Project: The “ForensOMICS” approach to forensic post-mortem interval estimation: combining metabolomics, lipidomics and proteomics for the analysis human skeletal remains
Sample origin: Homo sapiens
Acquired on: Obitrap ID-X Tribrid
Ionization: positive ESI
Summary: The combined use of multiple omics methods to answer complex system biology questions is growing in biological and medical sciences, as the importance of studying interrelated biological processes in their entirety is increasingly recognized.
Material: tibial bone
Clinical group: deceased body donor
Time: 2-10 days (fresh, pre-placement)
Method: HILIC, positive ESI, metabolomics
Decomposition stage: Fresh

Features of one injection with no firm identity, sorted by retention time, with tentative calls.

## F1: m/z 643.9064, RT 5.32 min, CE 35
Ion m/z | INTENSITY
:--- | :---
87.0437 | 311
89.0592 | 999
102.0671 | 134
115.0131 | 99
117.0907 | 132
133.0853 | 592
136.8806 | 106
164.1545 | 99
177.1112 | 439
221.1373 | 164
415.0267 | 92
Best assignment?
No formula scored well. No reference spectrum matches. The spectrum may be mixed.

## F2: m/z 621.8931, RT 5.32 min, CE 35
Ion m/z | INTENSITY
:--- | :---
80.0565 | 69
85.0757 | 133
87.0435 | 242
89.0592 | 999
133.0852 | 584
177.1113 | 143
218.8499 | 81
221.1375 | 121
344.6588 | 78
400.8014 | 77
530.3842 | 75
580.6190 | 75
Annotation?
No formula scored well. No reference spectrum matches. The spectrum may be mixed.

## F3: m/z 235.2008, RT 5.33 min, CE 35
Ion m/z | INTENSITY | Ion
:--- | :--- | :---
57.0696 | 92 | C4H9+
59.0488 | 77 | C3H7O+
71.9875 | 73 | 
84.0804 | 340 | C5H10N+
86.0961 | 226 | C5H12N+
98.0960 | 202 | C6H12N+
102.0908 | 852 | C5H12NO+
105.1244 | 76 | 
105.8811 | 67 | 
105.9208 | 64 | 
134.1170 | 398 | C6H16NO2+
134.1780 | 72 | 
142.1221 | 243 | C8H16NO+
150.0952 | 69 | 
160.1326 | 999 | C8H18NO2+
213.9178 | 71 | 
214.9174 | 74 | 
235.2008 | 323 | precursor
What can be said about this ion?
[M+H]+ of C11H26N2O3; best candidate, uncertain: 1-[2-[bis(2-hydroxypropyl)amino]ethylamino]propan-2-ol, CC(O)CNCCN(CC(C)O)CC(C)O.
Ranked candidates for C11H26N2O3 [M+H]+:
  1-[2-[bis(2-hydroxypropyl)amino]ethylamino]propan-2-ol, CC(O)CNCCN(CC(C)O)CC(C)O 0.59
  other 0.41

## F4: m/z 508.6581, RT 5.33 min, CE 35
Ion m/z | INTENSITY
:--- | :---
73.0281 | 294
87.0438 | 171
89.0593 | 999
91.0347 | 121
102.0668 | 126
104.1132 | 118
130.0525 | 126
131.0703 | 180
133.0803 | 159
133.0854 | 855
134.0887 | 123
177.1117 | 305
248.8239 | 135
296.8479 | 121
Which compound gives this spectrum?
No formula scored well. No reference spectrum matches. The spectrum may be mixed.

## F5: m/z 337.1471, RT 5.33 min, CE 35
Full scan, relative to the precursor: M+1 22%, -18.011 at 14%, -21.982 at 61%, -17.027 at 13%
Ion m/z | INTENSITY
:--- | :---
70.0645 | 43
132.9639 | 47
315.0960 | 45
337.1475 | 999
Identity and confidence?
The ion is C13H22N4NaO5+. This ion alone may not settle the call.

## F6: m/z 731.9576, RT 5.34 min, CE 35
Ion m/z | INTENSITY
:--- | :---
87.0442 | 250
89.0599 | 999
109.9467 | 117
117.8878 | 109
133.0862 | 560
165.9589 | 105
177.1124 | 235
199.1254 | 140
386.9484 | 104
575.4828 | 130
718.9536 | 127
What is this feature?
No formula scored well. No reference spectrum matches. The spectrum may be mixed.

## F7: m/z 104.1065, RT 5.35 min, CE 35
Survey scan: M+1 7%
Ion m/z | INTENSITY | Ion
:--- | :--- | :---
58.0648 | 146 | C3H8N+
59.0726 | 37 | 
60.0804 | 500 | C3H10N+
104.1065 | 999 | precursor
Identity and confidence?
Tentatively Choline, C[N+](C)(C)CCO or a related isomer (C5H14NO, [M]+). Class: Organonitrogen compounds.
Ranked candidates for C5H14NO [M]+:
  Choline, C[N+](C)(C)CCO 0.47
  other 0.53

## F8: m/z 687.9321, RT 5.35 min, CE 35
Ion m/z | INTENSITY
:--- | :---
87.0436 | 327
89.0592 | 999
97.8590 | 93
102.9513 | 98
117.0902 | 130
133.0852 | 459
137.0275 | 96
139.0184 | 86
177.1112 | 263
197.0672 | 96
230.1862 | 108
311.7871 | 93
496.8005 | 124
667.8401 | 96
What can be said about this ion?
No formula scored well. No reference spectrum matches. The spectrum may be mixed.
